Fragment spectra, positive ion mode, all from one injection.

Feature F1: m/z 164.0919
53.936 (1641)
56.049 (1815) [C3H6N+]
66.022 (5488)
67.028 (3809) [C3H3N2+]
68.049 (1609) [C4H6N+]
71.058 (3240)
77.012 (3066) [C4HN2+]
79.028 (2311) [C4H3N2+]
80.047 (3660)
81.036 (2406)
82.051 (2756)
82.992 (2632)
92.023 (3054) [C4H2N3+]
93.032 (8159)
93.058 (2472)
94.039 (5342) [C4H4N3+]
94.060 (3206)
95.042 (1829)
95.061 (1869) [C5H7N2+]
106.038 (3772)
106.066 (1791)
108.040 (1932)
108.050 (1782)
110.005 (2666)
120.042 (10000)
121.052 (4070)
122.056 (4639)
149.014 (1877)
What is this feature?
[M+H]+ of C7H9N5; best candidate, uncertain: 6-dimethylaminopurine, CN(C)c1ncnc2nc[nH]c12. Likely class: Imidazopyrimidines. Elutes at 37 s.
Chance of each structure for C7H9N5 [M+H]+: 6-dimethylaminopurine, CN(C)c1ncnc2nc[nH]c12 58% | not listed 42%

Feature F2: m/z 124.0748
51.022 (615) [C4H3+]
53.040 (2881)
54.033 (375)
55.933 (1431)
65.040 (544) [C5H5+]
67.053 (486) [C5H7+]
68.014 (2284) [C3H2NO+]
69.935 (508)
77.038 (1199) [C6H5+]
79.052 (504)
80.049 (10000) [C5H6N+]
81.054 (1316)
94.066 (4321) [C6H8N+]
95.068 (313)
96.050 (736)
109.057 (393)
111.032 (473)
124.077 (1106)
What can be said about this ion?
C7H10NO+; most likely C7H9NO as [M+H]+. No structure assigned. This scan alone may not settle the call. Elutes at 38 s.
Chance of each structure for C7H9NO [M+H]+: 3,5-dimethyl-3H-pyridin-4-one, CC1=CN=CC(C)C1=O 16% | 2,3-dimethyl-3H-pyridin-4-one, CC1=NC=CC(=O)C1C 12% | 2,4-dimethyl-2H-pyridin-3-one, CC1=CC=NC(C)C1=O 11% | not listed 61%

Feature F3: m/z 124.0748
51.940 (678)
53.039 (643) [C4H5+]
55.041 (589)
55.054 (1146) [C4H7+]
55.932 (291)
56.050 (1788) [C3H6N+]
56.962 (630)
57.933 (707)
60.005 (405)
65.040 (464) [C5H5+]
69.033 (222) [C4H5O+]
70.028 (238) [C3H4NO+]
77.037 (1364) [C6H5+]
79.051 (418)
80.050 (621) [C5H6N+]
81.055 (1726)
82.028 (519) [C4H4NO+]
82.064 (303) [C5H8N+]
83.033 (250)
84.041 (600)
94.063 (667) [C6H8N+]
94.076 (461)
96.080 (1776) [C6H10N+]
98.001 (511)
106.066 (579) [C7H8N+]
108.050 (523)
109.049 (484)
124.074 (10000) [precursor]
Best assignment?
C7H10NO+; most likely C7H9NO as [M+H]+. No structure assigned. Elutes at 39 s.
Chance of each structure for C7H9NO [M+H]+: 2,6-dimethyl-1H-pyridin-4-one, Cc1cc(=O)cc(C)[nH]1 20% | not listed 80%

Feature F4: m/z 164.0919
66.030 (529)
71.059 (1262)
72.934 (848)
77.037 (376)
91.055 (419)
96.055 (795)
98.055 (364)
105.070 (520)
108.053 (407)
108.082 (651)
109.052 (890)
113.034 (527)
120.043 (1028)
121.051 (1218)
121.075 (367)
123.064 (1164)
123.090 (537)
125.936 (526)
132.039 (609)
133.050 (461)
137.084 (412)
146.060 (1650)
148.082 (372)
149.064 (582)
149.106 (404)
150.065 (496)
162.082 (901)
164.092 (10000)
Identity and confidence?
Ion formula probably C7H10N5+. Elutes at 40 s.

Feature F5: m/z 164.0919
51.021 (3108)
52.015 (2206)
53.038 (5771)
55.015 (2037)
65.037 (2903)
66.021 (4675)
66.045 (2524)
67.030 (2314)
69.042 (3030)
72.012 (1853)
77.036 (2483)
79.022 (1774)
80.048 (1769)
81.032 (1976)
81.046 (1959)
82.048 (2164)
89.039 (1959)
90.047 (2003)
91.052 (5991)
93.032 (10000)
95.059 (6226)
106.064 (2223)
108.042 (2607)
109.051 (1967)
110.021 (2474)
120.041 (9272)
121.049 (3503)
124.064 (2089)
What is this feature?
[M+H]+ of C7H9N5; best candidate, uncertain: 6-dimethylaminopurine, CN(C)c1ncnc2nc[nH]c12. Elutes at 40 s.

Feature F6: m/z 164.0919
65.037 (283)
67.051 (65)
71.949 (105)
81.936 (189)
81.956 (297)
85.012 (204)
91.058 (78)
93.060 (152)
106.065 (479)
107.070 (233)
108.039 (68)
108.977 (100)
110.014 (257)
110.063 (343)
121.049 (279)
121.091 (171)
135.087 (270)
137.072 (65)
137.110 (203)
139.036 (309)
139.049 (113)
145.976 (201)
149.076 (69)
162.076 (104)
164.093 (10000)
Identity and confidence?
Composition C7H10N5+; not identified further. This scan alone may not settle the call. Elutes at 42 s.

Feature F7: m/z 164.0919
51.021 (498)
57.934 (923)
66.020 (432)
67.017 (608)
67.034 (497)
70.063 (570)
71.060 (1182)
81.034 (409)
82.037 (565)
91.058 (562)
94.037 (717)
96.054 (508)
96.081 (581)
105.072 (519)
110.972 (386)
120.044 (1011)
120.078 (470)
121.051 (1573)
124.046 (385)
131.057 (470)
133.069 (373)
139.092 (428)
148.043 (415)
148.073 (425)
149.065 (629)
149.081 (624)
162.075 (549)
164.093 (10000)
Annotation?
[M+H]+ of C7H9N5; best candidate, uncertain: 6-dimethylaminopurine, CN(C)c1ncnc2nc[nH]c12. Elutes at 42 s.

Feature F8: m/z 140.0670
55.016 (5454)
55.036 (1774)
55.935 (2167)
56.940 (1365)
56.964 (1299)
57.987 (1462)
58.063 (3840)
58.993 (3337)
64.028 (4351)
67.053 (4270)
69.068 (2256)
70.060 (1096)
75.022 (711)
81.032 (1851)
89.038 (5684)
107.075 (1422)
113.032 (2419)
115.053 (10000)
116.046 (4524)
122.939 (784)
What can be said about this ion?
Ion formula probably C5H11NNaO2+. This scan alone may not settle the call. Some main peaks are unassigned, so the spectrum may be mixed. Elutes at 44 s.

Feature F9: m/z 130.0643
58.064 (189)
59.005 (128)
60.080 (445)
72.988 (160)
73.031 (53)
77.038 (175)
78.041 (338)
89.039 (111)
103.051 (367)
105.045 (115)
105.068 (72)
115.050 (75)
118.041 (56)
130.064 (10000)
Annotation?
Composition C9H8N+; not identified further. Elutes at 48 s.

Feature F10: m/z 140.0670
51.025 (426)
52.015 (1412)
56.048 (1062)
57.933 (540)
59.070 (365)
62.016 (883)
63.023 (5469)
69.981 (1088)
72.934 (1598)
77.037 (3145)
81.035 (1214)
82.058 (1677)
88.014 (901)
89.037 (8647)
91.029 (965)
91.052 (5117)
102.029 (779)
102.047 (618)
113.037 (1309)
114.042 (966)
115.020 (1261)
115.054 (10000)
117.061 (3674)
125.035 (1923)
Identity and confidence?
Ion formula probably C5H11NNaO2+. Another ion of the same compound would help confirm this. Elutes at 48 s.

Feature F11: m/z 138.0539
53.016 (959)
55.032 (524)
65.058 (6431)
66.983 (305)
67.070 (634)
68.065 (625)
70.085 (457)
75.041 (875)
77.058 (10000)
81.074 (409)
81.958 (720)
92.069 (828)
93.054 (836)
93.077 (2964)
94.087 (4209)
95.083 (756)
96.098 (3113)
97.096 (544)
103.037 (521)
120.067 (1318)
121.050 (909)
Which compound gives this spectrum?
Composition C7H8NO2+; not identified further. This scan alone may not settle the call. Some main peaks are unassigned, so the spectrum may be mixed. Elutes at 52 s.

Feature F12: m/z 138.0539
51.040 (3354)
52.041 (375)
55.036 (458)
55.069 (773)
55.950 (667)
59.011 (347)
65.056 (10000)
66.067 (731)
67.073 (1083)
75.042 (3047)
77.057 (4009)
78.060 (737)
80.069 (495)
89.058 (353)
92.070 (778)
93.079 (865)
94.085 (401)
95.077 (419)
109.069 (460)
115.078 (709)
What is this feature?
Ion formula probably C7H8NO2+. This scan alone may not settle the call. Some main peaks are unassigned, so the spectrum may be mixed. Elutes at 52 s.

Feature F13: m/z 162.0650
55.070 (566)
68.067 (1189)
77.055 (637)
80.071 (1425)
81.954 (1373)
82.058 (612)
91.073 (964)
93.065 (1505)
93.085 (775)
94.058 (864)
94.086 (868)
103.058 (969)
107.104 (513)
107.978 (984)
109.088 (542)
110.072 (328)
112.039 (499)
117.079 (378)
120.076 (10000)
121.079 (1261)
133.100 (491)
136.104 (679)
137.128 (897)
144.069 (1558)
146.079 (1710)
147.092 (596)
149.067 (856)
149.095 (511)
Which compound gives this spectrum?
Composition C8H8N3O+; not identified further. This scan alone may not settle the call. Some main peaks are unassigned, so the spectrum may be mixed. Elutes at 52 s.

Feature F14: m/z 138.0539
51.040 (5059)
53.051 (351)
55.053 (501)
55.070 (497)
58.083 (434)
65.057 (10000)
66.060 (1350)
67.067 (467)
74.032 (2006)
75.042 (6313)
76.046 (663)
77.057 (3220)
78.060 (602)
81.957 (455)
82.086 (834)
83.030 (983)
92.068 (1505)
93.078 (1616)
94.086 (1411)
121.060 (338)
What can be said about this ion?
Ion formula probably C7H8NO2+. Some main peaks are unassigned, so the spectrum may be mixed. Elutes at 53 s.

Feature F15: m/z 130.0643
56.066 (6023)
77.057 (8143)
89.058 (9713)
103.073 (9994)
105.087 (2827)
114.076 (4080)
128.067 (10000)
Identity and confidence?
Composition C9H8N+; not identified further. This scan alone may not settle the call. Elutes at 53 s.

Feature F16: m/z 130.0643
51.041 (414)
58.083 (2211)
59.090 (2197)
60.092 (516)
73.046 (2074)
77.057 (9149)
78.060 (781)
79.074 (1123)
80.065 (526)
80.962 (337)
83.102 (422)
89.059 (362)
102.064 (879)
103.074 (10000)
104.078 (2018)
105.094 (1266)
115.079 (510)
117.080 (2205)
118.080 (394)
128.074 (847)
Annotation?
Ion formula probably C9H8N+. This scan alone may not settle the call. Some main peaks are unassigned, so the spectrum may be mixed. Elutes at 53 s.

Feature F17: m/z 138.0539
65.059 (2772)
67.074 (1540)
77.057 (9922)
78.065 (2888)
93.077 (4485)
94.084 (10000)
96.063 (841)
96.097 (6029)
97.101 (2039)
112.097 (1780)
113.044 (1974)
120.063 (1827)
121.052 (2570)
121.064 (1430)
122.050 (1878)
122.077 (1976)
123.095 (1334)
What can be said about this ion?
Ion formula probably C7H8NO2+. This scan alone may not settle the call. Elutes at 55 s.

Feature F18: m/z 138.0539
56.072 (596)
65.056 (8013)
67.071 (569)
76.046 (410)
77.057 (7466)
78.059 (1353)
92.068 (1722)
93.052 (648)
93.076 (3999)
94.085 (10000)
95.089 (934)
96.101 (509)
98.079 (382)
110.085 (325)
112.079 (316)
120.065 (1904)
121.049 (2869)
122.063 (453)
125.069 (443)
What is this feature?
Ion formula probably C7H8NO2+. This scan alone may not settle the call. Some main peaks are unassigned, so the spectrum may be mixed. Elutes at 55 s.

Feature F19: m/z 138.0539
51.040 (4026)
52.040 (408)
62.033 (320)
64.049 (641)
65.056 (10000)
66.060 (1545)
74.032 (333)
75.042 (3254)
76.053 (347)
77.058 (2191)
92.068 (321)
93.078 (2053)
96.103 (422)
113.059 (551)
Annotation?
Ion formula probably C7H8NO2+. This scan alone may not settle the call. Some main peaks are unassigned, so the spectrum may be mixed. Elutes at 55 s.

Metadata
Organism or sample type: Antarctic bacteria
Instrument: Agilent QTOF
Run details: medium: R2YE; treatment: sodium nitroprusside (SNP)
Title: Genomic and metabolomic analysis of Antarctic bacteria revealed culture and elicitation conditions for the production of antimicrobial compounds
Keywords: Metabolome, Antarctic, Bacteria
